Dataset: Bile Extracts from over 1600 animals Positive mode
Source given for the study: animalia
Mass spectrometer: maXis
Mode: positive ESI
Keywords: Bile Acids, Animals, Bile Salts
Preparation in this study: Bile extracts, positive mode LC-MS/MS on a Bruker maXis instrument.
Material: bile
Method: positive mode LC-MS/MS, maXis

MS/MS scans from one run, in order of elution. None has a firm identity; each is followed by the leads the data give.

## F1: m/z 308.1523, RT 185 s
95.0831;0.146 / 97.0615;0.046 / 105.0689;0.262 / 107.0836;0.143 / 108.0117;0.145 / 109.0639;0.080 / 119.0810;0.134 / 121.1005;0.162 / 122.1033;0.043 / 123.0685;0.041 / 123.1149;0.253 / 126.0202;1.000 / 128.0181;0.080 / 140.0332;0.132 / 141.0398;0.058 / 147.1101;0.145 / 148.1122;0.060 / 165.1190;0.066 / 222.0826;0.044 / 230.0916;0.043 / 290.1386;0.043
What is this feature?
C13H26NO5S+; most likely C13H25NO5S as [M+H]+. No structure assigned.
Peaks:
  105.0689 C8H9+
  108.0117 C2H6NO2S+
  109.0639 C7H9O+
  121.1005 C9H13+
  126.0202 C2H8NO3S+
  140.0332 C6H6NO3+

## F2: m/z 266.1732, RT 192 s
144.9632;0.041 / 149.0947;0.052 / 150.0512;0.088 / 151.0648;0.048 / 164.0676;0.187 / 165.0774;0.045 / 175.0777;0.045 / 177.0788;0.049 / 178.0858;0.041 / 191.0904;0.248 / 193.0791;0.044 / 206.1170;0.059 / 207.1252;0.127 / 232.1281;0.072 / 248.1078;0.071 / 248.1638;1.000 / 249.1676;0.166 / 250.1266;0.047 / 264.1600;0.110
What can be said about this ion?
Precursor loses H2O to 248.1638. Candidate ion formulas, none certain: C15H24NO3+ 0.82. If right, neutral C15H23NO3, [M+H]+. Under C15H24NO3+: peaks explained: 248.1638 C15H22NO2+, 206.1170 C12H16NO2+, 178.0858 C10H12NO2+, 149.0947 C10H13O+.

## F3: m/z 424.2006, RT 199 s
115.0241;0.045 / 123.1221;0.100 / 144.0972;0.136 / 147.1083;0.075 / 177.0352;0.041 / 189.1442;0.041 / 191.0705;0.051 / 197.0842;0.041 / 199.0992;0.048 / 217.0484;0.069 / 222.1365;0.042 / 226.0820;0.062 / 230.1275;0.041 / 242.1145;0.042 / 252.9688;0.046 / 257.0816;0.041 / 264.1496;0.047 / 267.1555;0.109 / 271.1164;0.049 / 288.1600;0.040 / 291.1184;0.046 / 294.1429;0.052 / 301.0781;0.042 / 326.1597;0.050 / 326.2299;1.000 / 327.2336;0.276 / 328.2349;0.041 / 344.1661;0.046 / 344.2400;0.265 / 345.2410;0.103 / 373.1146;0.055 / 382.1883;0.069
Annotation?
Best ion formula, uncertain: C18H31N3NaO7+. This ion alone may not settle the call. Much of the strong signal is not assigned to this ion.

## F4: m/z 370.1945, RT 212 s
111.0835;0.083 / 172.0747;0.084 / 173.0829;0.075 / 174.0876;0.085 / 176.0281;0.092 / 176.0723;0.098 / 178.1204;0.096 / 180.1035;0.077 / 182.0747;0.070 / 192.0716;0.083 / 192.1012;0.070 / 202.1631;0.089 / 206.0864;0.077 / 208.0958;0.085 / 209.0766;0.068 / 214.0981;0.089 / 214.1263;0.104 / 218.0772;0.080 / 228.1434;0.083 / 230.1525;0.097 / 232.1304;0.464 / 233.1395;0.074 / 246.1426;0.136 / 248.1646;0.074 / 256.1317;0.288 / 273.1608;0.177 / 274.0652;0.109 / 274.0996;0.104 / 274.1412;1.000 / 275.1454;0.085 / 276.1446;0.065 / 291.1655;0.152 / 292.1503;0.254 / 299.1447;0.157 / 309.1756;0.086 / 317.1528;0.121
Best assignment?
Best ion formula, uncertain: C15H33NO7P+. This scan alone may not settle the call.
Peaks:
  192.1012 C11H14NO2+
  218.0772 C5H17NO6P+
  256.1317 C9H23NO5P+
  273.1608 C14H26O3P+ (CH7NO4 lost)
  274.1412 C9H25NO6P+ (C6H8O lost)
  317.1528 C15H26O5P+ (2 H2O + NH3 lost)

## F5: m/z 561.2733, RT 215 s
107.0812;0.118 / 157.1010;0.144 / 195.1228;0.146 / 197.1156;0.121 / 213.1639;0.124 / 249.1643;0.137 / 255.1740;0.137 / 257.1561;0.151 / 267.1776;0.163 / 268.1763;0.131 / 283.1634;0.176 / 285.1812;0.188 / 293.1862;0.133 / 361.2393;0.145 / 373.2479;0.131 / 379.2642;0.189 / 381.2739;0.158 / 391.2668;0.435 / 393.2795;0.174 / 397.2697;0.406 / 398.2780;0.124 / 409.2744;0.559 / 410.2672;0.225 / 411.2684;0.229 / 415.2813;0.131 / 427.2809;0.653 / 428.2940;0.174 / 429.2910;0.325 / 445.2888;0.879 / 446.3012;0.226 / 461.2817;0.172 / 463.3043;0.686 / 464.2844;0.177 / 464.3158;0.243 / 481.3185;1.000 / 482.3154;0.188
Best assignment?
Precursor loses SO3 to 481.3185. By mass alone: 157.1010 C12H13+.

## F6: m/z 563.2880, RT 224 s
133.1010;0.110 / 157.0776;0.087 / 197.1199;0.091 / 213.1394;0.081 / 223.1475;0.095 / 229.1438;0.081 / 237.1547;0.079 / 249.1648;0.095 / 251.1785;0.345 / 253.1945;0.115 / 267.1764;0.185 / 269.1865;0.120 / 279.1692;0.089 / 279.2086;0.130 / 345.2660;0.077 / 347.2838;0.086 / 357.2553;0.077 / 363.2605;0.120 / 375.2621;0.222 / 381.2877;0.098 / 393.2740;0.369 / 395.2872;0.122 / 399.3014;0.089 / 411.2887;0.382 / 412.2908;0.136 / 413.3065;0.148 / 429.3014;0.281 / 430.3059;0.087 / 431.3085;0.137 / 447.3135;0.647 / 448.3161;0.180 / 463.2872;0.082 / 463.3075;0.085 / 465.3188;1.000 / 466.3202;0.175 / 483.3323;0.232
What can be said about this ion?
Best ion formula, uncertain: C36H39N2O4+. This ion alone may not settle the call. Much of the strong signal is not assigned to this ion.

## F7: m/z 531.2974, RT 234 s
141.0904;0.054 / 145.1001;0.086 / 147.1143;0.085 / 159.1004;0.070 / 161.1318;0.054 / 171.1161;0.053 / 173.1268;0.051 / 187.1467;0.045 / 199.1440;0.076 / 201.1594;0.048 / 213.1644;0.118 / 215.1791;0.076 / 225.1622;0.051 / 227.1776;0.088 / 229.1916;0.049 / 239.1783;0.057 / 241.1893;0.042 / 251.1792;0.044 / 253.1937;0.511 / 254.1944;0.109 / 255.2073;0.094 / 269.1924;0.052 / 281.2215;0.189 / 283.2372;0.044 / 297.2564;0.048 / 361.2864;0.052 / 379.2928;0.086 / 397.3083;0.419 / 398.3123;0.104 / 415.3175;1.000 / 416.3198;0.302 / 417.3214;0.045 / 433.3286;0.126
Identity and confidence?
Ion formula C27H47O8S+; adduct and structure open. This scan alone may not settle the call. Much of the strong signal is not assigned to this ion.

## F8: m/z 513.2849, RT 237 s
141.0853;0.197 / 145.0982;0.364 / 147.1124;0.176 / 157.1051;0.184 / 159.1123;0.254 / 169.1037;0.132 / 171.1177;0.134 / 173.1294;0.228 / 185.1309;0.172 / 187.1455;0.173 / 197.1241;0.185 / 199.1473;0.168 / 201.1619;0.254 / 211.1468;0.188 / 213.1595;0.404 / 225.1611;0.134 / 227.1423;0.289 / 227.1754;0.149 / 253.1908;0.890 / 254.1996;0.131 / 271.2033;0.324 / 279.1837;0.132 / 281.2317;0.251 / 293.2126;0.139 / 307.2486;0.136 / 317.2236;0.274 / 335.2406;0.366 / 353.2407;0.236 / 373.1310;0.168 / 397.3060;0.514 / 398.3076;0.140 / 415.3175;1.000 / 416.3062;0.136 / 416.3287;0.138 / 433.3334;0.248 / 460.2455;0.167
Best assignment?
Ion formula C27H45O7S+; adduct and structure open. This scan alone may not settle the call. Much of the strong signal is not assigned to this ion.

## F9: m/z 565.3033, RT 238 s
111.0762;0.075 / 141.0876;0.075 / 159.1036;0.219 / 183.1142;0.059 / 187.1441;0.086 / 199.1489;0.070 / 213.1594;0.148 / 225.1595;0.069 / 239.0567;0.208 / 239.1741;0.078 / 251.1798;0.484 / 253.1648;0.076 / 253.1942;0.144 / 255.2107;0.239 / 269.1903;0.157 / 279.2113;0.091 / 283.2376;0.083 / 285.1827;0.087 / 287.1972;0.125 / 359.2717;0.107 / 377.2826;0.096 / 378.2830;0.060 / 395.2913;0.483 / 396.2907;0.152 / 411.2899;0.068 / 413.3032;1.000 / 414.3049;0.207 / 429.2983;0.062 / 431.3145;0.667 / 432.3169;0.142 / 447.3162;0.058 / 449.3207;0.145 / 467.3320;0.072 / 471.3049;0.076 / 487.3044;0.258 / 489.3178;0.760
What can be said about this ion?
Best ion formula, uncertain: C27H49O10S+. This ion alone may not settle the call. Much of the strong signal is not assigned to this ion.

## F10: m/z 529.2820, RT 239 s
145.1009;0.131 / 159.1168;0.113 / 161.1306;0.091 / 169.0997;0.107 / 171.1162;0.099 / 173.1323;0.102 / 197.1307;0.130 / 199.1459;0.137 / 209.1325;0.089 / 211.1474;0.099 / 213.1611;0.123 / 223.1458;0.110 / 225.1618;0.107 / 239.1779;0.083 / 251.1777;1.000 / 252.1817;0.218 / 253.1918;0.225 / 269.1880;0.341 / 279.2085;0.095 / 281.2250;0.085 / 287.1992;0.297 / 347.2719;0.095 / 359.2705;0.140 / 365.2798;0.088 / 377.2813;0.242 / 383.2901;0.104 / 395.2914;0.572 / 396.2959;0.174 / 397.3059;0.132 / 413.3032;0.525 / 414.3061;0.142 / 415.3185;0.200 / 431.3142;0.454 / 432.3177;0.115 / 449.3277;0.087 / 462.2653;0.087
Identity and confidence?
Best ion formula, uncertain: C27H45O8S+.
Peaks:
  145.1009 C11H13+
  159.1168 C12H15+
  169.0997 C13H13+
  171.1162 C13H15+
  173.1323 C13H17+
  197.1307 C15H17+
  199.1459 C15H19+
  209.1325 C16H17+
  211.1474 C16H19+
  223.1458 C17H19+
  225.1618 C17H21+
  239.1779 C18H23+
  251.1777 C19H23+
  269.1880 C19H25O+
  279.2085 C21H27+
  281.2250 C21H29+
  287.1992 C19H27O2+
  347.2719 C26H35+
  365.2798 C26H37O+
  383.2901 C26H39O2+
  431.3142 C27H43O4+ (H2O4S lost)
  449.3277 C27H45O5+ (SO3 lost)

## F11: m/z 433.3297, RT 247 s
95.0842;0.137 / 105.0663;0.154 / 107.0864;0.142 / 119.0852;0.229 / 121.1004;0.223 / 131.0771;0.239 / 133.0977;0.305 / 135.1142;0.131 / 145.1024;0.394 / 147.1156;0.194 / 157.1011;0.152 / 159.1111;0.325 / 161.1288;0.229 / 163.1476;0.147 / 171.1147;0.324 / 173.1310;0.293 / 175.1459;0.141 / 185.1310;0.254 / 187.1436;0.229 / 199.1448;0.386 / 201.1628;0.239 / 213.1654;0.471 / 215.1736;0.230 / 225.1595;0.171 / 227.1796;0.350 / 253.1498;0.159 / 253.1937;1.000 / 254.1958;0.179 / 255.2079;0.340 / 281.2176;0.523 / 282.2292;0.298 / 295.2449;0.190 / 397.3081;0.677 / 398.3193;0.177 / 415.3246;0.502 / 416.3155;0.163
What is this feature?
Ion formula C27H45O4+; adduct and structure open. This scan alone may not settle the call. Much of the strong signal is not assigned to this ion.

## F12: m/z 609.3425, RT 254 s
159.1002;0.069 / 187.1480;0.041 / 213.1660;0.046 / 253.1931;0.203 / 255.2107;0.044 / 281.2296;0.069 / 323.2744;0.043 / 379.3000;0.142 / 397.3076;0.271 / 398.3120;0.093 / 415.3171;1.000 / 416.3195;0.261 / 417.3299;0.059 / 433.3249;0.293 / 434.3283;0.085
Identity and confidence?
Best ion formula, uncertain: C32H50NO10+. Likely class: Steroids and steroid derivatives. The selected precursor is its M+1 isotope peak.

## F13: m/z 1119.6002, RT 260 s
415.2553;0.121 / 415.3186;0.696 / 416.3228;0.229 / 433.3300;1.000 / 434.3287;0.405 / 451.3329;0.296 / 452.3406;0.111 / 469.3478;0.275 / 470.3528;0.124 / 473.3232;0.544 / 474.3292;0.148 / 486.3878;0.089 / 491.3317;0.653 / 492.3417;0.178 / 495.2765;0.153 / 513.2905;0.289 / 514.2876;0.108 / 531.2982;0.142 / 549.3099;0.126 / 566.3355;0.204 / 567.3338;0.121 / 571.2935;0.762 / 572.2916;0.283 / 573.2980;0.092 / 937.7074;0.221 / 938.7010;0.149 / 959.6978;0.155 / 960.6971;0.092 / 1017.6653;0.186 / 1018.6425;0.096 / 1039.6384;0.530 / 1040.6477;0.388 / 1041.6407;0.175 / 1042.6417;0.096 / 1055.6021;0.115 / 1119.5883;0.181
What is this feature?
Best ion formula, uncertain: C54H96NaO18S2+. Likely class: Steroids and steroid derivatives.
Peaks:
  415.2553 C18H39O10+
  1039.6384 C54H96NaO15S+ (SO3 lost)
  1119.5883 precursor

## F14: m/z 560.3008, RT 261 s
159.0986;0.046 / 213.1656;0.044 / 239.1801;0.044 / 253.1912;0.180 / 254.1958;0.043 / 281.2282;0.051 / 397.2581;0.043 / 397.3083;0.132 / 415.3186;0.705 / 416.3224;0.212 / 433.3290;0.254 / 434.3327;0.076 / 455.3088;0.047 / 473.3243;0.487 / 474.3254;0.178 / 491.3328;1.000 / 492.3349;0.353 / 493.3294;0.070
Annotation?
Best ion formula, uncertain: C29H47NNaO6S+. This ion alone may not settle the call.
Peaks:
  213.1656 C13H25S+
  455.3088 C27H44NaO4+
  491.3328 C29H47O6+ (NNaS lost)

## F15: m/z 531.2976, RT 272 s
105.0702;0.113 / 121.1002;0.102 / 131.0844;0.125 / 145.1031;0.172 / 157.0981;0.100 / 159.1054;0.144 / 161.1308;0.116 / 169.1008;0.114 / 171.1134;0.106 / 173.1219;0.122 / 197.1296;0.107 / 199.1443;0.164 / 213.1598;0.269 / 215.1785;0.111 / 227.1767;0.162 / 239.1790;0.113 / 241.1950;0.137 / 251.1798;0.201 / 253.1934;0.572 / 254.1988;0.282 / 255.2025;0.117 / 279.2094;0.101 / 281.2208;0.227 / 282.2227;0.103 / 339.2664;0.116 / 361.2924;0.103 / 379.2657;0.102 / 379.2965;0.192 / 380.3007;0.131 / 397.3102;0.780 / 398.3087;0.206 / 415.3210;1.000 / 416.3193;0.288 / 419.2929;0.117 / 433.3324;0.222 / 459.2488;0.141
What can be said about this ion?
Ion formula C27H47O8S+; adduct and structure open. Likely class: Steroids and steroid derivatives. This scan alone may not settle the call.
Peaks:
  105.0702 C8H9+
  121.1002 C9H13+
  131.0844 C10H11+
  145.1031 C8H17S+
  161.1308 C12H17+
  169.1008 C13H13+
  215.1785 C16H23+
  239.1790 C18H23+
  241.1950 C18H25+
  251.1798 C19H23+
  253.1934 C19H25+
  279.2094 C21H27+
  339.2664 C24H35O+
  397.3102 C24H45O2S+
  415.3210 C24H47O3S+
  433.3324 C27H45O4+ (H2O4S lost)

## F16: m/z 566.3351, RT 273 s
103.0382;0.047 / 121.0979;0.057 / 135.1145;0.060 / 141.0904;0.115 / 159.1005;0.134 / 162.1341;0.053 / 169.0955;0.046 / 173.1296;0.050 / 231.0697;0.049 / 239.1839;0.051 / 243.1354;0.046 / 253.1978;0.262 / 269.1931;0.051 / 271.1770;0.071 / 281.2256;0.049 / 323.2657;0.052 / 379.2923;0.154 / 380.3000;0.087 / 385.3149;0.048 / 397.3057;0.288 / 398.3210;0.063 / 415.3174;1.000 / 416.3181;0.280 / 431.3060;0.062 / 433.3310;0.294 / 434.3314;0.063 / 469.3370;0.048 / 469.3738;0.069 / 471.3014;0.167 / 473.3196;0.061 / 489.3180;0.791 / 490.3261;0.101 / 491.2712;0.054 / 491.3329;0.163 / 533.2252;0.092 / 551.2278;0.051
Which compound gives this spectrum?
Ion formula C27H52NO9S+; adduct and structure open. This ion alone may not settle the call.
